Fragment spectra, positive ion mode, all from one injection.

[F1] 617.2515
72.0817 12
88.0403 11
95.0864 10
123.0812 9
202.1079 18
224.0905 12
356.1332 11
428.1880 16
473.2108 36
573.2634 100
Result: Neutral losses: CO2 to 573.2634. Small ions: 123.0812 C8H11O+. Eluted at 14.2 min.

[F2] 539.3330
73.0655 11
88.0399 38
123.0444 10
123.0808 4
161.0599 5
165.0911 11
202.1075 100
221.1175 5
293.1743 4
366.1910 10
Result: Tentative composition C31H48NaO6+. A better scan would help confirm this. Much of the strong signal is not assigned to this ion. Eluted at 14.2 min.

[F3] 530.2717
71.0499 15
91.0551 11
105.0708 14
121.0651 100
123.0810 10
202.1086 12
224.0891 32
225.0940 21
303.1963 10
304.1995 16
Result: Tentative composition C27H41NNaO8+. Another ion of the same compound would help confirm this. Confidence 0.64. Eluted at 14.2 min.

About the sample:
Study organism: Streptomyces
MS platform: Q Exactive
Genotype: wild type
Extract: methanol
Title: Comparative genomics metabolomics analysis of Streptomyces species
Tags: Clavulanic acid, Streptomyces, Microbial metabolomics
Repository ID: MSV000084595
